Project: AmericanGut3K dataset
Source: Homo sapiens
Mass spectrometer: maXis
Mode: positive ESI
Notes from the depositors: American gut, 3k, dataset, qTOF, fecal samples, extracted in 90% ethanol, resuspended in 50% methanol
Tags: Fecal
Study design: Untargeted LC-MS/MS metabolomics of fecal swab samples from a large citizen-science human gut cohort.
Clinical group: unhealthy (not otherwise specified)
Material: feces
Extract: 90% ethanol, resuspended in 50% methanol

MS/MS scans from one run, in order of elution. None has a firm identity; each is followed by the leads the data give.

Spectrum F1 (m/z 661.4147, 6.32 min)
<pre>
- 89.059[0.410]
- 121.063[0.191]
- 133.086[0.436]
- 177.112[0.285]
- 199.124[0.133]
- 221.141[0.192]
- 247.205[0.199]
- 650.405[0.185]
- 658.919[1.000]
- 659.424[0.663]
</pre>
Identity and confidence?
Best ion formula, uncertain: C34H61O12+. Another ion of the same compound would help confirm this.

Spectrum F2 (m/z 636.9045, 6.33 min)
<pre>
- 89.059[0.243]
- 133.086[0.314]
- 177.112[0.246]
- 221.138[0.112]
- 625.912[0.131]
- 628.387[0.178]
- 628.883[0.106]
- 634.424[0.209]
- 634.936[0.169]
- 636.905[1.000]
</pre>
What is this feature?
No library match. No formula scored well. Low-mass fragments fit 133.086 C6H13O3+, 89.059 C4H9O2+.

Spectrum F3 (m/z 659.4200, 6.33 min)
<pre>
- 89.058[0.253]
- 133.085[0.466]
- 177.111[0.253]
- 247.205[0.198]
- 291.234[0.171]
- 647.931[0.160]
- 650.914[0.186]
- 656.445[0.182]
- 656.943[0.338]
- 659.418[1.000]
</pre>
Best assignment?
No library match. No formula scored well. Low-mass fragments fit 133.085 C6H13O3+.

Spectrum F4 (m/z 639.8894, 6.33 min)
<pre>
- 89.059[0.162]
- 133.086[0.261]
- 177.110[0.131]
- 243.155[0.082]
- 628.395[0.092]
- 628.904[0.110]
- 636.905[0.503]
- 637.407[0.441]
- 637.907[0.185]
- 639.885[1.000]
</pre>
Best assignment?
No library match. No formula scored well. Low-mass fragments fit 133.086 C6H13O3+.

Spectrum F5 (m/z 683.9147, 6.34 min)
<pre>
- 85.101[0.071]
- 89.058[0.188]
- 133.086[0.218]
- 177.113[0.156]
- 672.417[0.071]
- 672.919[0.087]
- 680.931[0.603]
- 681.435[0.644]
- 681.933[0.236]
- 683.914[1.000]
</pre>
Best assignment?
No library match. No formula scored well. Low-mass fragments fit 85.101 C6H13+.

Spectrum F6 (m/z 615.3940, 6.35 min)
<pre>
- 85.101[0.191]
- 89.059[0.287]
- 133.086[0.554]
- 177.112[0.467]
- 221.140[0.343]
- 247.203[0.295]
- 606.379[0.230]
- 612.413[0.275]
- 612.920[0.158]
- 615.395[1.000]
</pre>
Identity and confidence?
Best ion formula, uncertain: C29H59O13+. This scan alone may not settle the call.

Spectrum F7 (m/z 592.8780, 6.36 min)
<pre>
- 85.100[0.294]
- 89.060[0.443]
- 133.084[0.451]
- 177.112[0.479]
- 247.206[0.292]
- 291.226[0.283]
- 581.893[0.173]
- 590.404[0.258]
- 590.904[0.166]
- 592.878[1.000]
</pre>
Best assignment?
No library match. No formula scored well. Low-mass fragments fit 89.060 C4H9O2+, 85.100 C6H13+.

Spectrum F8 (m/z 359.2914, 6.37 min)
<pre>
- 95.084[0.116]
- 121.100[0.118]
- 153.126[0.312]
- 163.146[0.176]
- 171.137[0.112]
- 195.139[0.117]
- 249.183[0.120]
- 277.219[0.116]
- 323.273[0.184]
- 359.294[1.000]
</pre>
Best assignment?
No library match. No formula scored well. Low-mass fragments fit 171.137 C10H19O2+, 153.126 C10H17O+, 121.100 C9H13+.

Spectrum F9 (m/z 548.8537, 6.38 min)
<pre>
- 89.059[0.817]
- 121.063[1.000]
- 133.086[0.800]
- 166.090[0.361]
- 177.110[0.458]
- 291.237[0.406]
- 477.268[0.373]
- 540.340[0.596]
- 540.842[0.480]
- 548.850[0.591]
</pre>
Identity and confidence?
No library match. No formula scored well. Low-mass fragments fit 133.086 C6H13O3+, 89.059 C4H9O2+.

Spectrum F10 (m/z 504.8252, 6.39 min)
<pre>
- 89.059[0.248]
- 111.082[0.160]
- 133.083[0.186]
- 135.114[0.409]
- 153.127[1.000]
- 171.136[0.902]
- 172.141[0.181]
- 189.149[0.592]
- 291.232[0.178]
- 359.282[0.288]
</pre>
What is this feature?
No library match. No formula scored well. Low-mass fragments fit 153.127 C10H17O+, 89.059 C4H9O2+.

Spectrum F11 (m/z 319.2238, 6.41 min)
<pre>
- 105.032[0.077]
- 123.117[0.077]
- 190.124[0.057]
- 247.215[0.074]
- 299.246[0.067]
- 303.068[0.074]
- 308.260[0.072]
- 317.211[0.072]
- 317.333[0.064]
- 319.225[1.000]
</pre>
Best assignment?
Composition C18H32NaO3+; not identified further. Another ion of the same compound would help confirm this.

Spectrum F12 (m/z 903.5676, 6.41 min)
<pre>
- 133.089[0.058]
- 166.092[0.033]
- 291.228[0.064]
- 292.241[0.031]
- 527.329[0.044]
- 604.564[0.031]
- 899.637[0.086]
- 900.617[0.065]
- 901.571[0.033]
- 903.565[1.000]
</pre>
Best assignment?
Best ion formula, uncertain: C45H84NaO16+. Another ion of the same compound would help confirm this.

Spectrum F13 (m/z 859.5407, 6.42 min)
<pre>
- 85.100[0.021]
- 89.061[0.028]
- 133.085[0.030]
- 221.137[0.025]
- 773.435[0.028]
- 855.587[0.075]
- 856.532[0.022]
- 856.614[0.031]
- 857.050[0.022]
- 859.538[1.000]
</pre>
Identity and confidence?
Best ion formula, uncertain: C43H80NaO15+. This scan alone may not settle the call.

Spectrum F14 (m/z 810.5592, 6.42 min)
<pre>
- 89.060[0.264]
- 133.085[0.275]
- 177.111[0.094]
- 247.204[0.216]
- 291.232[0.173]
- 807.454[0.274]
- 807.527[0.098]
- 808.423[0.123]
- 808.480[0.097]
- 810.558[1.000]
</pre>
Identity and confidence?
Best ion formula, uncertain: C41H80NO14+. This scan alone may not settle the call.

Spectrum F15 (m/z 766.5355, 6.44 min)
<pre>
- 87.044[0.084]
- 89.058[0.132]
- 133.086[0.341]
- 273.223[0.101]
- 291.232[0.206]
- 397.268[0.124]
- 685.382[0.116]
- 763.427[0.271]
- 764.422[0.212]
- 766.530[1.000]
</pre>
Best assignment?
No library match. No formula scored well. Low-mass fragments fit 133.086 C6H13O3+, 87.044 C4H7O2+.

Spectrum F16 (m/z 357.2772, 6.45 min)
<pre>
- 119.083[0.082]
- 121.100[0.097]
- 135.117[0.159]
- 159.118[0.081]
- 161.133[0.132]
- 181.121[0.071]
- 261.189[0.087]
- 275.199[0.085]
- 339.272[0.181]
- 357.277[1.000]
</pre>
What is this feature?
Composition C24H37O2+; not identified further. This scan alone may not settle the call.

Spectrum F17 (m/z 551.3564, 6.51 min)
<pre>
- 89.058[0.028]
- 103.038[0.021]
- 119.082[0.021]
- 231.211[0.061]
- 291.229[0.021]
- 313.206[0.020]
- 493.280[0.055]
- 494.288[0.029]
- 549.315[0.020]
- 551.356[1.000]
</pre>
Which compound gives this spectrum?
Best ion formula, uncertain: C29H52NaO8+. Another ion of the same compound would help confirm this.

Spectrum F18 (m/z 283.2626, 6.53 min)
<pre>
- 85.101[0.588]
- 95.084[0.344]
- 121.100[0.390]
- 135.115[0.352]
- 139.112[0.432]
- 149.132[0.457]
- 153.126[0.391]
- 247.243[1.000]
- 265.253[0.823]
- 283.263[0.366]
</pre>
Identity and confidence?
Composition C18H35O2+; not identified further. This scan alone may not settle the call.

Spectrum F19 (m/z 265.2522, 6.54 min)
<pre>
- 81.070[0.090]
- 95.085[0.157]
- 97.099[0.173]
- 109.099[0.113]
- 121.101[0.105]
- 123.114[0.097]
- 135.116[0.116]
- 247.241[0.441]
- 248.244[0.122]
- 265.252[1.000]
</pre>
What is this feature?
Tentatively the lipid FA 18:1 (C18H34O2, [M+H-H2O]+). This scan alone may not settle the call. (p = 0.54).
Peak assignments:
- 81.070 C6H9+
- 95.085 C7H11+
- 121.101 C9H13+
- 135.116 C10H15+
- 247.241 C18H31+ (H2O lost)
- 265.252 C18H33O+ (precursor)

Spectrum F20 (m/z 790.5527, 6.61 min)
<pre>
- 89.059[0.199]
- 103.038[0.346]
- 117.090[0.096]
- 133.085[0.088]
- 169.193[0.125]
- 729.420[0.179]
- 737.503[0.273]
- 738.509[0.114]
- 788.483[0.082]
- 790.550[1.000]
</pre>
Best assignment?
Best ion formula, uncertain: C38H80NO15+. This scan alone may not settle the call.

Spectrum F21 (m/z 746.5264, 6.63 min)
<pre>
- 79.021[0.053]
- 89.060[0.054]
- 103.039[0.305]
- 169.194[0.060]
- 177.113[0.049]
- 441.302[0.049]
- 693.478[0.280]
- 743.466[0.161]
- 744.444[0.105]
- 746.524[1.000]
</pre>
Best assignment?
Composition C36H76NO14+; not identified further. This scan alone may not settle the call.

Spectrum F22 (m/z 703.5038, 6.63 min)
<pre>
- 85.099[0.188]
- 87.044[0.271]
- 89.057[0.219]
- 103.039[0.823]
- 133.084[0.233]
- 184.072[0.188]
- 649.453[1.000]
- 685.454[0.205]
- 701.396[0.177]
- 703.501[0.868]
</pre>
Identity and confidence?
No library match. No formula scored well. Low-mass fragments fit 103.039 C4H7O3+, 87.044 C4H7O2+.

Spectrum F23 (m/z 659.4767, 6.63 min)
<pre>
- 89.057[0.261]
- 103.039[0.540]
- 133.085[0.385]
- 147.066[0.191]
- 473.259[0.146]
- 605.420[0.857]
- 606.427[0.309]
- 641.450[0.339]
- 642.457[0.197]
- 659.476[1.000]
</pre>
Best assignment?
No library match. No formula scored well. Low-mass fragments fit 103.039 C4H7O3+.

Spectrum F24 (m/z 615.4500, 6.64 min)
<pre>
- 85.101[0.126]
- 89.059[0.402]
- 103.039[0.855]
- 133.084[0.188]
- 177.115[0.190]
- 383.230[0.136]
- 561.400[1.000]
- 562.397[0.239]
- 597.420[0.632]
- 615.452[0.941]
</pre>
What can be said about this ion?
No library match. No formula scored well. Low-mass fragments fit 103.039 C4H7O3+, 85.101 C6H13+.

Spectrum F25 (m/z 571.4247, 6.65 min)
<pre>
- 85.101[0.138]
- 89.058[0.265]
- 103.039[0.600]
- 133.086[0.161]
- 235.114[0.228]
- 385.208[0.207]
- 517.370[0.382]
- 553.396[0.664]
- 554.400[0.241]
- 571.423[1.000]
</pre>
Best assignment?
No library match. No formula scored well. Low-mass fragments fit 103.039 C4H7O3+, 85.101 C6H13+.

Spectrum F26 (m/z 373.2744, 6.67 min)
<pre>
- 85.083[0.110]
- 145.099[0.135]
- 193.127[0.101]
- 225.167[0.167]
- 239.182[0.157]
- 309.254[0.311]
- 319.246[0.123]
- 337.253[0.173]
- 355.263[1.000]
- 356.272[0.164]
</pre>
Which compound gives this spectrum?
Composition C24H37O3+; not identified further. This scan alone may not settle the call.

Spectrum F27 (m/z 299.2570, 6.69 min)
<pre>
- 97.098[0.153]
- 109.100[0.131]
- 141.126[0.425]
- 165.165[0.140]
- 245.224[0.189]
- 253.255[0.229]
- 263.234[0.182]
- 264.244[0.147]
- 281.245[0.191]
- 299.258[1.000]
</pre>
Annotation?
Best ion formula, uncertain: C18H35O3+.

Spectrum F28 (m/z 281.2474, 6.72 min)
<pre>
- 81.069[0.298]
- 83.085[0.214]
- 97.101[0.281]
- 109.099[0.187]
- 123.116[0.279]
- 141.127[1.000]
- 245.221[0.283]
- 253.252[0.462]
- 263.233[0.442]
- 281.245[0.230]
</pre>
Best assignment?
Composition C18H33O2+; not identified further. This scan alone may not settle the call. (p = 0.96).
Peak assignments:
- 81.069 C6H9+
- 83.085 C6H11+
- 97.101 C7H13+
- 123.116 C9H15+
- 141.127 C9H17O+
- 253.252 C17H33O+ (CO lost)
- 281.245 C18H33O2+ (precursor)

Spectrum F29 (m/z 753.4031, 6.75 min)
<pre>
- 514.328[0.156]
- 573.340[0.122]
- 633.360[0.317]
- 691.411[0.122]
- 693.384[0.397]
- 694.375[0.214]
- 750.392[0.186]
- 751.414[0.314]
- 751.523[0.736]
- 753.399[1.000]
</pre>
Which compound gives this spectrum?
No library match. No formula scored well. Neutral losses: C6H12O6 to 573.340.

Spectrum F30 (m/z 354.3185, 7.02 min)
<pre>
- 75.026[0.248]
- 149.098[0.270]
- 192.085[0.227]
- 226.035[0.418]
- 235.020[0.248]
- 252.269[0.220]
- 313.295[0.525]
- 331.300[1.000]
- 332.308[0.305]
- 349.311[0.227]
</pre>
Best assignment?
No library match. No formula scored well.

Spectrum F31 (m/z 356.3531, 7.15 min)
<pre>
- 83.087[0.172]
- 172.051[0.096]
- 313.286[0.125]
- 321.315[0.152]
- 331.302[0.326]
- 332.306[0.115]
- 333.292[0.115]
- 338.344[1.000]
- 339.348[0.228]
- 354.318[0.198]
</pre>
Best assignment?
Composition C22H46NO2+; not identified further. This scan alone may not settle the call.

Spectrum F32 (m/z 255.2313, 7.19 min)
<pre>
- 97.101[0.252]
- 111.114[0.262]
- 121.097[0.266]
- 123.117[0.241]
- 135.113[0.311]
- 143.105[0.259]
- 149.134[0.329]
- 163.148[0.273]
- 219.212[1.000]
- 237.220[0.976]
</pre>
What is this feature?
Composition C16H31O2+; not identified further.

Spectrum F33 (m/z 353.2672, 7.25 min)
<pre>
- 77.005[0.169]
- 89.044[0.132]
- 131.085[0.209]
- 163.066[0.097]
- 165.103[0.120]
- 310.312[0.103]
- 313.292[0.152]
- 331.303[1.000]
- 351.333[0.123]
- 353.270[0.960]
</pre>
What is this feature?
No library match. No formula scored well. Low-mass fragments fit 131.085 C10H11+.

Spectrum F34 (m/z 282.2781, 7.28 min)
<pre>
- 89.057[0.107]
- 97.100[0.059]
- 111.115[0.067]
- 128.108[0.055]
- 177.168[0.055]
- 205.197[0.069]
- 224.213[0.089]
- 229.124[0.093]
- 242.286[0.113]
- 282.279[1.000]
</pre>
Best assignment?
Composition C18H36NO+; not identified further. This scan alone may not settle the call.
